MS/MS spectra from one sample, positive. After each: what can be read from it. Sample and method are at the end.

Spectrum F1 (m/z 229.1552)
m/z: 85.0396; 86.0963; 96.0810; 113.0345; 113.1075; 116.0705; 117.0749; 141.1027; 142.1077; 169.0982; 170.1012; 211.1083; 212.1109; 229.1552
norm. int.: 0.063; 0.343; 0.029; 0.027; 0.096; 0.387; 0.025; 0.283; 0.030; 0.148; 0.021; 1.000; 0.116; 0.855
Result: The ion is C11H21N2O3+. Class: Carboxylic acids and derivatives. Confidence 0.98. Retention 40 s.
Peak assignments: 229.1552 C11H21N2O3+ precursor | 169.0982 C8H13N2O2+ | 141.1027 C7H13N2O+ | 116.0705 C5H10NO2+ | 113.1075 C6H13N2+ | 86.0963 C5H12N+ | 85.0396 C3H5N2O+

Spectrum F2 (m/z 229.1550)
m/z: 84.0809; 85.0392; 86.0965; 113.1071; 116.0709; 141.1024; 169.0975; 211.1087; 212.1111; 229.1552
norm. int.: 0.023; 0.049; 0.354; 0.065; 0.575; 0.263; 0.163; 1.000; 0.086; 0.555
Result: The ion is C11H21N2O3+. Confidence 0.98. Retention 42 s.
Peak assignments: 229.1552 C11H21N2O3+ precursor | 169.0975 C8H13N2O2+ | 141.1024 C7H13N2O+ | 116.0709 C5H10NO2+ | 113.1071 C6H13N2+ | 86.0965 C5H12N+ | 85.0392 C3H5N2O+

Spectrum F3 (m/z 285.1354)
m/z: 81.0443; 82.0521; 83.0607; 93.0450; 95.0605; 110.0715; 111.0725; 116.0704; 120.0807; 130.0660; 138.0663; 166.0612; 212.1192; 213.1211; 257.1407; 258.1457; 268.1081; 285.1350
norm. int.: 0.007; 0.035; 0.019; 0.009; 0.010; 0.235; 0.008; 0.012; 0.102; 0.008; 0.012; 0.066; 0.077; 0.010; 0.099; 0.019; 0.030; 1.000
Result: Likely CYCLO(-HIS-PHE), O=C1NC(Cc2cnc[nH]2)C(=O)NC1Cc1ccccc1 or a close isomer (C15H16N4O2, [M+H]+). Confidence 0.71. Retention 45 s.
Peak assignments: 285.1350 C15H17N4O2+ precursor | 268.1081 C15H14N3O2+ | 257.1407 C14H17N4O+ | 212.1192 C13H14N3+ | 166.0612 C7H8N3O2+ | 138.0663 C6H8N3O+ | 116.0704 C5H10NO2+ | 110.0715 C5H8N3+ | 95.0605 C5H7N2+ | 83.0607 C4H7N2+
Ranked candidates: CYCLO(-HIS-PHE), O=C1NC(Cc2cnc[nH]2)C(=O)NC1Cc1ccccc1 as [M+H]+ 71% | Phe-his, NC(Cc1ccccc1)C(=O)NC(Cc1cnc[nH]1)C(=O)O as [M+H-H2O]+ 9% | none of these 20%

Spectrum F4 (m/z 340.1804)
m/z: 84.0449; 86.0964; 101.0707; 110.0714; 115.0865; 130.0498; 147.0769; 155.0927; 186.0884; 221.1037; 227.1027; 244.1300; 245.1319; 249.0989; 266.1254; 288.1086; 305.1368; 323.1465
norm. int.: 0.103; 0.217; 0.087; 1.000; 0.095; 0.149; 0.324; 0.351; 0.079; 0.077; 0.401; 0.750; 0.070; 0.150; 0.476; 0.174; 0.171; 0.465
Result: Small ions: 130.0498 C5H8NO3+, 115.0865 C5H11N2O+, 101.0707 C4H9N2O+, 86.0964 C5H12N+, 84.0449 C4H6NO+. Retention 46 s.

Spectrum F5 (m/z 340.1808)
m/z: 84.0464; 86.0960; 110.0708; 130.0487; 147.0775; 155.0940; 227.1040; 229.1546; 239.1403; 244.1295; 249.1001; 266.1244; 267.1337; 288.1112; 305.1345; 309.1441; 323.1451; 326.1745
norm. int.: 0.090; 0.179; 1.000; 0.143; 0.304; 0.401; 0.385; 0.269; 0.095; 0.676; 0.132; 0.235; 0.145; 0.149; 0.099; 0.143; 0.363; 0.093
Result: Small ions: 86.0960 C5H12N+. Retention 48 s.

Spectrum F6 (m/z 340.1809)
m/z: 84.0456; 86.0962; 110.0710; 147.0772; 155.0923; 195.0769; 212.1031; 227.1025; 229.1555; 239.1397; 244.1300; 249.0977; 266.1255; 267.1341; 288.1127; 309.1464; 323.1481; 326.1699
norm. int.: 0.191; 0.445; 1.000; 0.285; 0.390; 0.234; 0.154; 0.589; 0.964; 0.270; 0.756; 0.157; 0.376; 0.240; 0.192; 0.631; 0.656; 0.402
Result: Small ions: 86.0962 C5H12N+, 84.0456 C4H6NO+. Retention 49 s.

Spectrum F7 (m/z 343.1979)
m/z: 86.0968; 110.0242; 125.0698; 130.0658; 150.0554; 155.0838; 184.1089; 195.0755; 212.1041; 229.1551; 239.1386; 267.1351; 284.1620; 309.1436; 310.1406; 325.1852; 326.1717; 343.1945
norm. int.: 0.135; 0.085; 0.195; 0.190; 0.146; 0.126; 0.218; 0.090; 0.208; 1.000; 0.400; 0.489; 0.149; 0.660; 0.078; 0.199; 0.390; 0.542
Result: Mass differences fit NH3 to 326.1717. Candidate ion formulas, none certain: C15H27N4O5+ (81% of fragment height). If right, neutral C15H26N4O5, [M+H]+. If C15H27N4O5+: assigned ions: 326.1717 C15H24N3O5+, 325.1852 C15H25N4O4+, 267.1351 C13H19N2O4+, 239.1386 C12H19N2O3+, 229.1551 C11H21N2O3+, 212.1041 C9H14N3O3+, 195.0755 C9H11N2O3+, 184.1089 C8H14N3O2+, 150.0554 C8H8NO2+, 130.0658 C9H8N+, 125.0698 C6H9N2O+, 110.0242 C5H4NO2+, 86.0968 C5H12N+. Retention 50 s.

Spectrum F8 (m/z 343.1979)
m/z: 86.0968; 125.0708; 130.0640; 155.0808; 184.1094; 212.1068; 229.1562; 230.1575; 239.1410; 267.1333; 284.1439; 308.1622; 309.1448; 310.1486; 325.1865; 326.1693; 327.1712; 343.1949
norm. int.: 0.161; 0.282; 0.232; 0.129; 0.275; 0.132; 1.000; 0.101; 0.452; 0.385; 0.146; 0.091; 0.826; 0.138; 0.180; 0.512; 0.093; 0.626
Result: Tentative composition C15H27N4O5+. Confidence 0.77. Retention 50 s.
Peak assignments: 343.1949 C15H27N4O5+ precursor | 326.1693 C15H24N3O5+ | 325.1865 C15H25N4O4+ | 308.1622 C15H22N3O4+ | 267.1333 C13H19N2O4+ | 239.1410 C12H19N2O3+ | 229.1562 C11H21N2O3+ | 212.1068 C14H14NO+ | 155.0808 C7H11N2O2+ | 130.0640 C9H8N+ | 125.0708 C6H9N2O+ | 86.0968 C5H12N+

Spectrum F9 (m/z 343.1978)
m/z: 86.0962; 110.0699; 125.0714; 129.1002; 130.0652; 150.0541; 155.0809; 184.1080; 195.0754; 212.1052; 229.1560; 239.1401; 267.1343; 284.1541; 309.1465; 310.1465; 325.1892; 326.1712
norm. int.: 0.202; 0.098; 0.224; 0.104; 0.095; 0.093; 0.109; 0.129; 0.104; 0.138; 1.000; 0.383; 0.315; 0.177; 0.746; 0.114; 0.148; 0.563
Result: Mass differences fit NH3 to 326.1712, H2O to 325.1892. Candidate ion formulas, none certain: C15H27N4O5+ (75% of fragment height). If right, neutral C15H26N4O5, [M+H]+. If C15H27N4O5+: fragment formulas: 326.1712 C15H24N3O5+, 325.1892 C15H25N4O4+, 267.1343 C13H19N2O4+, 239.1401 C12H19N2O3+, 229.1560 C11H21N2O3+, 195.0754 C9H11N2O3+, 184.1080 C8H14N3O2+, 155.0809 C7H11N2O2+, 150.0541 C8H8NO2+, 130.0652 C9H8N+, 125.0714 C6H9N2O+, 86.0962 C5H12N+. Retention 51 s.

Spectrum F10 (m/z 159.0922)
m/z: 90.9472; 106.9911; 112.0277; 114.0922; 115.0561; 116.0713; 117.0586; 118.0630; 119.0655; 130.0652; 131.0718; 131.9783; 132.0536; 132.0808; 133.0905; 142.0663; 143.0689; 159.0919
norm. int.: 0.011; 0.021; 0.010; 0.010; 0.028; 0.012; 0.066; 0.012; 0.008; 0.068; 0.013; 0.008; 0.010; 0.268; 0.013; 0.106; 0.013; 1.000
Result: The ion is C10H11N2+. This scan alone may not settle the call. Confidence 0.98. Retention 51 s.
Peak assignments: 159.0919 C10H11N2+ precursor | 142.0663 C10H8N+ | 132.0808 C9H10N+ | 130.0652 C9H8N+ | 117.0586 C8H7N+•
Ranked candidates: 1,2,3,4-tetrahydropyrrolo[2,3-b]indole, c1ccc2c3c([nH]c2c1)NCC3 as [M+H]+ 17% | 2-amino-1-(1H-indol-3-yl)ethanol, NCC(O)c1c[nH]c2ccccc12 as [M+H-H2O]+ 3% | none of these 80%

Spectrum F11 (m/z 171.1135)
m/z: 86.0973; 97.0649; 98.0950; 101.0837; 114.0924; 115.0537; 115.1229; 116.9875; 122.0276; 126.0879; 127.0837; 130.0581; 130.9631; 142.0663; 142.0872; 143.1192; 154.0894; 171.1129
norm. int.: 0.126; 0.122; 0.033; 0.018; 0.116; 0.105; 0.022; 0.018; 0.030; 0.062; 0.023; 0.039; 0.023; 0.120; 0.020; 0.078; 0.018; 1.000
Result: The ion is C8H15N2O2+. This scan alone may not settle the call. Retention 52 s.

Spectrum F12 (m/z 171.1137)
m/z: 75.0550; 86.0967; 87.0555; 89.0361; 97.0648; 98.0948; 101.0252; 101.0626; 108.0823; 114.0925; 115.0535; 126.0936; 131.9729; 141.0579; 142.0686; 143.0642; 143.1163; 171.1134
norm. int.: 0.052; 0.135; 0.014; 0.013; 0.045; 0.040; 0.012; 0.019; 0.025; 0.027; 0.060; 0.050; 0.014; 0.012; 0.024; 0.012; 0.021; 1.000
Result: C8H15N2O2+; most likely C8H14N2O2 as [M+H]+. No structure assigned. This scan alone may not settle the call. Confidence 0.92. Retention 53 s.
Peak assignments: 171.1134 C8H15N2O2+ precursor | 114.0925 C6H12NO+ | 97.0648 C6H9O+ | 87.0555 C3H7N2O+ | 86.0967 C5H12N+ | 75.0550 C2H7N2O+
Ranked candidates for C8H14N2O2 [M+H]+: 3,3-diethylpiperazine-2,5-dione, CCC1(CC)NC(=O)CNC1=O 17% | 3-(2-methylpropyl)piperazine-2,5-dione, CC(C)CC1NC(=O)CNC1=O 9% | CCC(C)C1NC(=O)CNC1=O 5% | 3,3-diethylpiperazine-2,6-dione, CCC1(CC)NCC(=O)NC1=O 3% | none of these 66%

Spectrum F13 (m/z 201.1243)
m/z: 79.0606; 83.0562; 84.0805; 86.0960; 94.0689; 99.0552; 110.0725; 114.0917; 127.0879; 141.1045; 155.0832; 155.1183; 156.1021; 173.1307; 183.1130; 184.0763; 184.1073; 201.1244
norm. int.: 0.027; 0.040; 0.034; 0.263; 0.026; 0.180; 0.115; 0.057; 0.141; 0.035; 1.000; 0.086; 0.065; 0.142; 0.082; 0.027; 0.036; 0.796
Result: The ion is C9H17N2O3+. This scan alone may not settle the call. Retention 55 s.

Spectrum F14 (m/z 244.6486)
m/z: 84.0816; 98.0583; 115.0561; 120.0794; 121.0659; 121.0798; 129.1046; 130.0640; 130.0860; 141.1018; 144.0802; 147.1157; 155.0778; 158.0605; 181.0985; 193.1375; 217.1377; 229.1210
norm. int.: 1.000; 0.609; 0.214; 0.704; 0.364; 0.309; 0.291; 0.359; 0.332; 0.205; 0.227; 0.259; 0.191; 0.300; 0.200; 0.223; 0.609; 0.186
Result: No annotation. Retention 55 s.

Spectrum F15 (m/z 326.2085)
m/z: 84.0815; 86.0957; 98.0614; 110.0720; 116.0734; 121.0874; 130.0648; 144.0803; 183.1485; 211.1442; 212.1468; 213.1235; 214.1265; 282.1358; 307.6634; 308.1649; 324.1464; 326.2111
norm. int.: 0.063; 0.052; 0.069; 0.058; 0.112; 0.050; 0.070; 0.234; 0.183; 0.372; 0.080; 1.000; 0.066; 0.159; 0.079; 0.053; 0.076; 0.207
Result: C16H28N3O4+; most likely C16H27N3O4 as [M+H]+. No structure assigned. Confidence 0.86. Retention 56 s.
Peak assignments: 326.2111 C16H28N3O4+ precursor | 213.1235 C10H17N2O3+ | 211.1442 C11H19N2O2+ | 183.1485 C10H19N2O+ | 144.0803 C10H10N+ | 130.0648 C9H8N+ | 110.0720 C5H8N3+ | 86.0957 C5H12N+ | 84.0815 C5H10N+
Ranked candidates for C16H27N3O4 [M+H]+: Ile-Pro-Pro, CCC(C)C(N)C(=O)N1CCCC1C(=O)N1CCCC1C(=O)O 32% | Leu-Pro-Pro, CC(C)CC(N)C(=O)N1CCCC1C(=O)N1CCCC1C(=O)O 29% | none of these 39%

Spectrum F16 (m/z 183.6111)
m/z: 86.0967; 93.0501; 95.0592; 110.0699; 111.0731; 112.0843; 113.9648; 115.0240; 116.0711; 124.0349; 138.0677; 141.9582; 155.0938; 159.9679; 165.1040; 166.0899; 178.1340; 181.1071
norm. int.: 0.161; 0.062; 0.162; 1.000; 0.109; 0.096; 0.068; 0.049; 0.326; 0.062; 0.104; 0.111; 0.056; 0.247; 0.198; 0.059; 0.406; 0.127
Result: No confident match or formula. Retention 57 s.

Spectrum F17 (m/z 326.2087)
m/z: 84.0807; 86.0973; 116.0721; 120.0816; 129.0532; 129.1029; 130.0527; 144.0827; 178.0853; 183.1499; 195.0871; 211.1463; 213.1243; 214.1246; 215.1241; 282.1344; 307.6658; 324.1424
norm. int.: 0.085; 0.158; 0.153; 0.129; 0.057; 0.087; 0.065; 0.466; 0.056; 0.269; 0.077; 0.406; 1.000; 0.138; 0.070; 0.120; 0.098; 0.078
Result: Tentative composition C16H28N3O4+. Confidence 0.62. Retention 58 s.
Peak assignments: 213.1243 C10H17N2O3+ | 183.1499 C10H19N2O+ | 178.0853 C10H12NO2+ | 129.1029 C6H13N2O+ | 86.0973 C5H12N+ | 84.0807 C5H10N+
Ranked candidates for C16H27N3O4 [M+H]+: Ile-Pro-Pro, CCC(C)C(N)C(=O)N1CCCC1C(=O)N1CCCC1C(=O)O 38% | Leu-Pro-Pro, CC(C)CC(N)C(=O)N1CCCC1C(=O)N1CCCC1C(=O)O 16% | none of these 46%

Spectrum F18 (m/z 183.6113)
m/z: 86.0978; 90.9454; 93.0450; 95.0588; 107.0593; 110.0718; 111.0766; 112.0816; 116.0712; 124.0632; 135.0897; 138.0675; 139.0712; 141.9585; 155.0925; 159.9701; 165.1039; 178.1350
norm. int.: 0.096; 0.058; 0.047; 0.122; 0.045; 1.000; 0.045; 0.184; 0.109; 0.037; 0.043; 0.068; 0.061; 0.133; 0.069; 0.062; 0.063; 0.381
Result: Not annotated. Retention 58 s.

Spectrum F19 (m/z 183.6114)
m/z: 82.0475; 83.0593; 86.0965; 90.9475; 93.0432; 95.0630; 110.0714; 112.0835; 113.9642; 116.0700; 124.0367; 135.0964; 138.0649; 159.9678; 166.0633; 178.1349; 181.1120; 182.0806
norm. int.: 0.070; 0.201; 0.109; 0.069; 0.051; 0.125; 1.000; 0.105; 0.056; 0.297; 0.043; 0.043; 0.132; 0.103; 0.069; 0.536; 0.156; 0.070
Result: No annotation. Retention 59 s.

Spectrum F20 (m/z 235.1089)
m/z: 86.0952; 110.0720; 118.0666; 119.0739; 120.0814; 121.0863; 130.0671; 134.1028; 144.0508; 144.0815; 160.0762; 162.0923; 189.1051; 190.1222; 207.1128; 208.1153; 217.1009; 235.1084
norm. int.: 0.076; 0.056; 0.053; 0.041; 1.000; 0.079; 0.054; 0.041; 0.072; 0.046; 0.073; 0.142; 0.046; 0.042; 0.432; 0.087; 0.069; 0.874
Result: C12H15N2O3+; most likely C12H14N2O3 as [M+H]+. No structure assigned. Confidence 0.76. Retention 59 s.
Peak assignments: 235.1084 C12H15N2O3+ precursor | 207.1128 C11H15N2O2+ | 162.0923 C10H12NO+ | 160.0762 C10H10NO+ | 144.0815 C10H10N+

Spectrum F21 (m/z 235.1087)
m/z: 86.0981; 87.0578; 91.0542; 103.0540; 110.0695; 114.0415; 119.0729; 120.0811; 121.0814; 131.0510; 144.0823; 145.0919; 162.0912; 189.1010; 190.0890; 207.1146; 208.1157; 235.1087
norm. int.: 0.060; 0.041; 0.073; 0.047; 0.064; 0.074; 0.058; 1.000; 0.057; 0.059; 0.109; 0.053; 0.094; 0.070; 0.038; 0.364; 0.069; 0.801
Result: Likely CYCLO(-PHE-SER), O=C1NC(Cc2ccccc2)C(=O)NC1CO or a close isomer (C12H14N2O3, [M+H]+). Confidence 0.71. Retention 60 s.
Peak assignments: 235.1087 C12H15N2O3+ precursor | 207.1146 C11H15N2O2+ | 189.1010 C11H13N2O+ | 162.0912 C10H12NO+ | 103.0540 C8H7+ | 91.0542 C7H7+
Ranked candidates for C12H14N2O3 [M+H]+: CYCLO(-PHE-SER), O=C1NC(Cc2ccccc2)C(=O)NC1CO 71% | none of these 29%

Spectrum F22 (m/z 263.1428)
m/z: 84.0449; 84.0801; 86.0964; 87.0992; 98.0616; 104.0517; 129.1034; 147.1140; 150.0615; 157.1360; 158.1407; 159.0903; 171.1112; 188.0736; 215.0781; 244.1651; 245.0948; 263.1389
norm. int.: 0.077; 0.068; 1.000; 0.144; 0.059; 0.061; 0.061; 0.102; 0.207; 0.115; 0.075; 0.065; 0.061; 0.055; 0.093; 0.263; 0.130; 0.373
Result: C11H23N2O3S+; most likely C11H22N2O3S as [M+H]+. No structure assigned. Confidence 0.84. Retention 60 s.
Peak assignments: 188.0736 C8H14NO2S+ | 147.1140 C6H15N2O2+ | 129.1034 C6H13N2O+ | 104.0517 C4H10NS+ | 86.0964 C5H12N+ | 84.0801 C5H10N+ | 84.0449 C4H6NO+
Ranked candidates for C11H22N2O3S [M+H]+: H-Ile-Met-OH, CCC(C)C(N)C(=O)NC(CCSC)C(=O)O 8% | Leu-met, CSCCC(NC(=O)C(N)CC(C)C)C(=O)O 3% | none of these 89%

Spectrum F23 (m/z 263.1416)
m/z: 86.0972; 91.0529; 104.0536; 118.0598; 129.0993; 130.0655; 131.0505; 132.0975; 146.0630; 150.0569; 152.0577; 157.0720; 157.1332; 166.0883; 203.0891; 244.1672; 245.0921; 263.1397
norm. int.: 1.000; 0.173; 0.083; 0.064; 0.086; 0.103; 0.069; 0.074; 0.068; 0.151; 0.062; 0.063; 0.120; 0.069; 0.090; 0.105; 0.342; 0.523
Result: Small ions: 86.0972 C5H12N+. Retention 61 s.

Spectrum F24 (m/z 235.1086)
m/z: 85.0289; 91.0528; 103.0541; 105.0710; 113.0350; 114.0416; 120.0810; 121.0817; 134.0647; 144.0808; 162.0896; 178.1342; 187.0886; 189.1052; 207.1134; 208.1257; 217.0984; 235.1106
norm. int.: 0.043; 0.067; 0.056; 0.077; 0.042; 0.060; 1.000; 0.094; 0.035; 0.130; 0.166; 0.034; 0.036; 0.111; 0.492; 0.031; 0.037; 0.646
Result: Mass differences fit CO to 207.1134. Candidate ion formulas, none certain: C12H15N2O3+ (57% of fragment height). If right, neutral C12H14N2O3, [M+H]+. If C12H15N2O3+: fragment formulas: 207.1134 C11H15N2O2+, 144.0808 C10H10N+, 113.0350 C4H5N2O2+, 105.0710 C8H9+, 103.0541 C8H7+, 85.0289 C4H5O2+. Retention 62 s.

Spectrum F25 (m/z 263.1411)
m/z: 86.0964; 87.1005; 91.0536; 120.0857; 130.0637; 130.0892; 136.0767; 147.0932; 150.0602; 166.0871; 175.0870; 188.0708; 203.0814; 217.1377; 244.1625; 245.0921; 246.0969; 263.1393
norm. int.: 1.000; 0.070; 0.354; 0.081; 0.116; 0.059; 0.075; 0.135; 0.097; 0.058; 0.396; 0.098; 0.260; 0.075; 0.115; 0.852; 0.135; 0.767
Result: Small ions: 136.0767 C8H10NO+, 86.0964 C5H12N+. Retention 62 s.

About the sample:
Organism listed for the study: Homo sapiens
Instrument: maXis
Strain: Parabacteroides merdae CL03T12C32
Method: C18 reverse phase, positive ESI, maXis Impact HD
Extract: SPE, 100% methanol elution
Medium: tryptic soy broth
Material: culture supernatant
Setting: anaerobic
Study: HMP cultures full set
Tags: bacteria, cultures, gut
Accession: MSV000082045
